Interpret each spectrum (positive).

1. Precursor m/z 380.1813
ion at 72.079, 4 <C4H10N+>
ion at 120.080, 100 <C8H10N+>
ion at 121.084, 7
ion at 219.148, 18 <C13H19N2O+>
ion at 281.112, 16 <C13H17N2O5+ (loss of C5H9NO)>
[M+H]+ of C18H25N3O6; a weak lead is Asp-Val-Phe, CC(C)C(NC(=O)C(N)CC(=O)O)C(=O)NC(Cc1ccccc1)C(=O)O or something close to it. RT = 1.3 min

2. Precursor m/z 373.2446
ion at 84.044, 7 <C4H6NO+>
ion at 86.096, 48 <C5H12N+>
ion at 101.069, 7
ion at 130.049, 72 <C5H8NO3+>
ion at 131.053, 6
ion at 147.075, 100 <C5H11N2O3+>
ion at 148.080, 4
ion at 199.180, 21 <C11H23N2O+>
ion at 260.158, 12 <C11H22N3O4+>
[M+H]+ of C17H32N4O5; a weak lead is Ile-Ile-Gln, CCC(C)C(N)C(=O)NC(C(=O)NC(CCC(N)=O)C(=O)O)C(C)CC or something close to it. Likely class: Polypeptides. RT = 1.3 min.
Candidates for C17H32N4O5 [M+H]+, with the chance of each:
Leu-Leu-Gln, CC(C)CC(N)C(=O)NC(CC(C)C)C(=O)NC(CCC(N)=O)C(=O)O (12%)
Ile-Ile-Gln, CCC(C)C(N)C(=O)NC(C(=O)NC(CCC(N)=O)C(=O)O)C(C)CC (9%)
Leu-Ile-Gln, CCC(C)C(NC(=O)C(N)CC(C)C)C(=O)NC(CCC(N)=O)C(=O)O (8%)
Ile-Leu-Gln, CCC(C)C(N)C(=O)NC(CC(C)C)C(=O)NC(CCC(N)=O)C(=O)O (7%)
not listed (64%)

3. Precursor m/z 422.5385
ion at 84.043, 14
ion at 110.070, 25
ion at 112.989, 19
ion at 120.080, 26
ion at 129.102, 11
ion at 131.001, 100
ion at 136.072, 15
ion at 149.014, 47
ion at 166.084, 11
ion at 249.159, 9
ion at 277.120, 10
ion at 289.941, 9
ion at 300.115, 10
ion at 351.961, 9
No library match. No confident formula. By mass alone: 129.102 C6H13N2O+, 120.080 C8H10N+, 84.043 C4H6NO+. RT = 1.4 min

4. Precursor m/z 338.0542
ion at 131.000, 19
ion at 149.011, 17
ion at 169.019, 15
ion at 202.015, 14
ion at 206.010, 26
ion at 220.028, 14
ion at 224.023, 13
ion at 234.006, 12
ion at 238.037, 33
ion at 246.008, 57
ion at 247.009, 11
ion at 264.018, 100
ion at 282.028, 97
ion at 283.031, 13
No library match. No confident formula. RT = 1.6 min

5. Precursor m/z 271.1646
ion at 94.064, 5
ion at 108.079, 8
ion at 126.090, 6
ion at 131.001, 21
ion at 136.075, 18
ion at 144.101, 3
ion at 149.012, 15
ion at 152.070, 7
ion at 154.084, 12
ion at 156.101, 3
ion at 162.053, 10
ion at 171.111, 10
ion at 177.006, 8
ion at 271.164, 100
Tentative composition C13H23N2O4+. This scan alone may not settle the call. RT = 1.6 min

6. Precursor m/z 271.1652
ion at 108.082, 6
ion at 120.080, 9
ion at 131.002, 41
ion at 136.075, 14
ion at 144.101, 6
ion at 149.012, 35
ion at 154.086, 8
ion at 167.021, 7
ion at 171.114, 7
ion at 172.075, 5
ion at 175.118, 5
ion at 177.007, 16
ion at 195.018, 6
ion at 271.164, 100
Tentative composition C13H23N2O4+. This scan alone may not settle the call. RT = 1.7 min

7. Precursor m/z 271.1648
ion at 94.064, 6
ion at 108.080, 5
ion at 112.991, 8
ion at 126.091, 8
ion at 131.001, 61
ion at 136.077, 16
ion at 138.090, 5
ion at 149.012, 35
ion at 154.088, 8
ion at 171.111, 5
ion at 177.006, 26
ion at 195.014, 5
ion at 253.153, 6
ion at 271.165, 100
Tentative composition C13H23N2O4+. This scan alone may not settle the call. RT = 1.7 min

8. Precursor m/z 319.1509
ion at 130.999, 10
ion at 132.047, 7
ion at 149.009, 11
ion at 150.053, 10 <C6H6N4O+•>
ion at 151.060, 7 <C6H7N4O+>
ion at 199.009, 6
ion at 231.074, 30 <C12H11N2O3+ (loss of C2H8N4)>
ion at 233.141, 6
ion at 259.117, 41 <C13H15N4O2+ (loss of CH4N2O)>
ion at 277.128, 100 <C13H17N4O3+ (loss of CH2N2)>
ion at 278.133, 16
ion at 284.113, 20 <C14H14N5O2+ (loss of H2O + NH3)>
ion at 302.124, 25 <C14H16N5O3+ (loss of NH3)>
ion at 319.152, 7 <C14H19N6O3+ precursor>
Tentative composition C14H19N6O3+. RT = 1.8 min

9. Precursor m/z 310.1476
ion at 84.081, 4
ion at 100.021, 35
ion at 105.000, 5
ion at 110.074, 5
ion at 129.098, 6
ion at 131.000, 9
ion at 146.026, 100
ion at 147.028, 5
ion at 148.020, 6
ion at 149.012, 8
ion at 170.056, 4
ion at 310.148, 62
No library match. Tentative formulas, best first: C16H24NO3S+ 0.12. RT = 2.1 min

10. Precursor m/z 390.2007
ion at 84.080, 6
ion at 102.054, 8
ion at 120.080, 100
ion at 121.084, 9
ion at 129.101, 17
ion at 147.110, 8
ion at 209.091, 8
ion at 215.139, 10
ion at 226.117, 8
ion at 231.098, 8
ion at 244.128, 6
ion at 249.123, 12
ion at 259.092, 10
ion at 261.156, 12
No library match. Tentative formulas, best first: C20H28N3O5+ 0.18. Neutral losses: C5H7NO3 to 261.156. By mass alone: 120.080 C8H10N+, 102.054 C4H8NO2+, 84.080 C5H10N+. RT = 2.1 min

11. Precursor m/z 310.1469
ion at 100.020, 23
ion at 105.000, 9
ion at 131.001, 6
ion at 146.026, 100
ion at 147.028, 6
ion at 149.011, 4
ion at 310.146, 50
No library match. Tentative formulas, best first: C16H24NO3S+ 0.83. If right, neutral C16H23NO3S, [M+H]+. Under C16H24NO3S+: fragments: 146.026 C5H8NO2S+, 105.000 C3H5O2S+, 100.020 C4H6NS+. RT = 2.1 min

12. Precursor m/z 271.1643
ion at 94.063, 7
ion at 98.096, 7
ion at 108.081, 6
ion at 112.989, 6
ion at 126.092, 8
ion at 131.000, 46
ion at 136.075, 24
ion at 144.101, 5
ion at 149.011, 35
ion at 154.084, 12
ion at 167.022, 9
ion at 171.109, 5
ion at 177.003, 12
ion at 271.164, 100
Tentative composition C13H23N2O4+. This scan alone may not settle the call. RT = 2.2 min

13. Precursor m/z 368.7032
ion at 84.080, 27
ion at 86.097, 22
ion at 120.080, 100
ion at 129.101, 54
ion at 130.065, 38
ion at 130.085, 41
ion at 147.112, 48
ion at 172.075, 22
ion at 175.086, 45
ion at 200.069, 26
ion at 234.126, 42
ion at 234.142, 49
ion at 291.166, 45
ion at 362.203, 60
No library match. No confident formula. By mass alone: 147.112 C6H15N2O2+, 120.080 C8H10N+, 84.080 C5H10N+. RT = 2.6 min

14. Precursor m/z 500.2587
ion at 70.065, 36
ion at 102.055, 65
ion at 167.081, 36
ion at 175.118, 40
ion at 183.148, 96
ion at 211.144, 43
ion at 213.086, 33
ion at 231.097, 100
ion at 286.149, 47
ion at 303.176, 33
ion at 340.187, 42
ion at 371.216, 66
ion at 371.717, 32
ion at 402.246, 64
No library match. No confident formula. Neutral losses: C5H7NO3 to 371.216. By mass alone: 102.055 C4H8NO2+, 70.065 C4H8N+. RT = 2.7 min

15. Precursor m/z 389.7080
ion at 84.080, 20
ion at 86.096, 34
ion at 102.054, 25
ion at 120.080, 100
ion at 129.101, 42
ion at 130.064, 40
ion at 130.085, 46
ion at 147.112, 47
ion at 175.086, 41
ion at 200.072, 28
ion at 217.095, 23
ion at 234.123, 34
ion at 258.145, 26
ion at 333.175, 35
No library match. No confident formula. By mass alone: 147.112 C6H15N2O2+, 130.064 C9H8N+, 120.080 C8H10N+, 102.054 C4H8NO2+, 86.096 C5H12N+, 84.080 C5H10N+. RT = 2.7 min

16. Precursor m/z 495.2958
ion at 112.110, 8
ion at 129.138, 5 <C7H17N2+>
ion at 136.075, 5 <C8H10NO+>
ion at 155.116, 11 <C8H15N2O+>
ion at 225.090, 9 <C15H13O2+>
ion at 229.201, 4 <C11H25N4O+>
ion at 253.086, 4 <C19H11N+•>
ion at 350.175, 5 <C25H22N2+•>
ion at 421.210, 12 <C25H29N2O4+ (loss of C3H10N2)>
ion at 452.254, 9
ion at 466.270, 30
ion at 467.273, 10
ion at 478.269, 13 <C28H36N3O4+ (loss of NH3)>
ion at 495.296, 100 <C28H39N4O4+ precursor>
Likely formula C28H38N4O4 ([M+H]+, ion C28H39N4O4+). Likely class: Macrolactams. RT = 2.8 min.
Candidates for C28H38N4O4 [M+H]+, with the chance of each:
O=C1CC2NCCCNCCCCN(CCCN1)C(=O)CCc1ccc(O)c(c1)Oc1ccc2cc1 (in silico) (17%)
not listed (83%)

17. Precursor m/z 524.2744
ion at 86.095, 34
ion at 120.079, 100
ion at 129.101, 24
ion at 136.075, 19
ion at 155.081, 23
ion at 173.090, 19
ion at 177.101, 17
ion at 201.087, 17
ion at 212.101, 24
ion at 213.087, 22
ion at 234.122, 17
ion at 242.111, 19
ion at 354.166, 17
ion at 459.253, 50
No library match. No confident formula. By mass alone: 173.090 C7H13N2O3+, 120.079 C8H10N+, 86.095 C5H12N+. RT = 3.1 min

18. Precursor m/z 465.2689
ion at 70.064, 11
ion at 86.096, 29 <C5H12N+>
ion at 110.069, 14
ion at 120.079, 38
ion at 129.101, 18 <C6H13N2O+>
ion at 136.074, 23 <C8H10NO+>
ion at 143.118, 19 <C7H15N2O+>
ion at 187.144, 100 <C9H19N2O2+>
ion at 201.121, 11 <C9H17N2O3+>
ion at 204.132, 17
ion at 212.100, 29
ion at 215.136, 25
ion at 283.139, 33
ion at 396.224, 11
Likely formula C23H36N4O6 ([M+H]+, ion C23H37N4O6+). Likely class: Polypeptides. This scan alone may not settle the call. RT = 3.2 min.
Candidates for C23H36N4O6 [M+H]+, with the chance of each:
CC(C)CC(NC(=O)C(N)C(C)C)C(=O)NC(Cc1ccccc1)C(=O)NC(CO)C(=O)O (in silico) (12%)
CCC(C)C(NC(=O)C(N)C(C)C)C(=O)NC(Cc1ccccc1)C(=O)NC(CO)C(=O)O (in silico) (5%)
not listed (83%)

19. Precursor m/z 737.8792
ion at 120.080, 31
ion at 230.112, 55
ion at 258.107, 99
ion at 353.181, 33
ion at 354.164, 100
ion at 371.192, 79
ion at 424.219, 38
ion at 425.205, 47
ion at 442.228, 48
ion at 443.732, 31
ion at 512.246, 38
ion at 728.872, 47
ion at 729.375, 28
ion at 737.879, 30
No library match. No confident formula. By mass alone: 120.080 C8H10N+. RT = 3.3 min

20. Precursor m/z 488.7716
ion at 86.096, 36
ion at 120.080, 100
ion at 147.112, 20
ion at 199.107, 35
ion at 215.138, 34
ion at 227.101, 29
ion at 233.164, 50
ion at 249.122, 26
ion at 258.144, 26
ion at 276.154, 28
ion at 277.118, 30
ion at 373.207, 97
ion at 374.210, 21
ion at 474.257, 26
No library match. No confident formula. By mass alone: 147.112 C6H15N2O2+, 120.080 C8H10N+, 86.096 C5H12N+. RT = 3.3 min

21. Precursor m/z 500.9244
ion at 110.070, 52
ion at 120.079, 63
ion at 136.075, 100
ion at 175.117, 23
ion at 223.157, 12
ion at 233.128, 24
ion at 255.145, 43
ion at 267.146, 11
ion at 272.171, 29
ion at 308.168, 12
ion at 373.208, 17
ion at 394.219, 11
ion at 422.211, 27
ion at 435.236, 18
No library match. No confident formula. By mass alone: 120.079 C8H10N+, 110.070 C5H8N3+. RT = 3.3 min

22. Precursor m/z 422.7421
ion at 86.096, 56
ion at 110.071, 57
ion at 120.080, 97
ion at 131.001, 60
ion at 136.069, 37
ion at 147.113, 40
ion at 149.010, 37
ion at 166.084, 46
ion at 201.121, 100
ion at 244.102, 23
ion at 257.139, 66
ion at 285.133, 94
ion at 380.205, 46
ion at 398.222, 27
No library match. No confident formula. By mass alone: 120.080 C8H10N+, 86.096 C5H12N+. RT = 3.3 min

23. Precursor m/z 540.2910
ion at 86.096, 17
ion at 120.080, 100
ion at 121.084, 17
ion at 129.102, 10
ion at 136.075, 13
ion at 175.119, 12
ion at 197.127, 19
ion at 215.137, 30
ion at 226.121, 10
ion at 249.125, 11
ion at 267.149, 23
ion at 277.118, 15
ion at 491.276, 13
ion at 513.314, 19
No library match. No confident formula. By mass alone: 129.102 C6H13N2O+, 120.080 C8H10N+, 86.096 C5H12N+. RT = 3.4 min

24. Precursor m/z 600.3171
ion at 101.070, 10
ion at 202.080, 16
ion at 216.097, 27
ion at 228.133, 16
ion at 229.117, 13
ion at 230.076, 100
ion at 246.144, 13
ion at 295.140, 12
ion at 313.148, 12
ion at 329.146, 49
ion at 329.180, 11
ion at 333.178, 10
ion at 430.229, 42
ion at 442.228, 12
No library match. No confident formula. By mass alone: 101.070 C4H9N2O+. RT = 3.4 min

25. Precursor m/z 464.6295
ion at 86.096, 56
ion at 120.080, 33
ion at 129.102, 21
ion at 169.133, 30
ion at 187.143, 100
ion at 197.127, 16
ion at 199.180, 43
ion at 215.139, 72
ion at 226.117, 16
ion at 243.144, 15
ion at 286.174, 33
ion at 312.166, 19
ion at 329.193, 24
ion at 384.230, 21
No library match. No confident formula. By mass alone: 169.133 C9H17N2O+, 129.102 C6H13N2O+, 120.080 C8H10N+, 86.096 C5H12N+. RT = 3.5 min

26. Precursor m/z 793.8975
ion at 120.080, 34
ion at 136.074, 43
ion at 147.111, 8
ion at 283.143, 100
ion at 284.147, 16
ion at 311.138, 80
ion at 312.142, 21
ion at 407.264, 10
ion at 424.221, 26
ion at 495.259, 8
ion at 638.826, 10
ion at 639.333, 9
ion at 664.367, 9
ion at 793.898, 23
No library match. No confident formula. By mass alone: 147.111 C6H15N2O2+, 120.080 C8H10N+. RT = 3.6 min

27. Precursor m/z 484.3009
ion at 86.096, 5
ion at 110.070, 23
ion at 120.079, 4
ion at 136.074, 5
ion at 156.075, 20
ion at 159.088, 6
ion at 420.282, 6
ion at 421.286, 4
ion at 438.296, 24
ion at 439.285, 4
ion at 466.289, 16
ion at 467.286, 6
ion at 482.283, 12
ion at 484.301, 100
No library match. No confident formula. Neutral losses: H2O to 466.289, CH2O2 + H2O to 420.282. By mass alone: 156.075 C6H10N3O2+, 110.070 C5H8N3+, 86.096 C5H12N+. RT = 3.8 min

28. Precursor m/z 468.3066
ion at 110.071, 42 <C5H8N3+>
ion at 156.076, 94 <C6H10N3O2+>
ion at 157.079, 7
ion at 345.181, 12
ion at 422.300, 19 <C23H40N3O4+ (loss of CH2O2)>
ion at 423.298, 6
ion at 466.291, 9
ion at 468.307, 100 <C24H42N3O6+ precursor>
Likely formula C24H41N3O6 ([M+H]+, ion C24H42N3O6+). This scan alone may not settle the call. RT = 3.9 min

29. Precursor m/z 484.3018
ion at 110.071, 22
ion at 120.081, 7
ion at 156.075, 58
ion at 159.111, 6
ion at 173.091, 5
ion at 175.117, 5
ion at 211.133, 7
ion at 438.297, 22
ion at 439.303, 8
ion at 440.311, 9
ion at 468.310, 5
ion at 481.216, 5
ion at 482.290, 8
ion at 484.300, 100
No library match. No confident formula. Neutral losses: CO2 to 440.311. By mass alone: 173.091 C7H13N2O3+, 156.075 C6H10N3O2+. RT = 3.9 min

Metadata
Sample origin: Mus musculus
Mass spectrometer: maXis
Study design: Untargeted LC-MS/MS metabolomics of mouse samples in a study of e-cigarette vapor exposure.
Method: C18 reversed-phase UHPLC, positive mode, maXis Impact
Extract: methanol
Dataset: SEED - - E-cig
MassIVE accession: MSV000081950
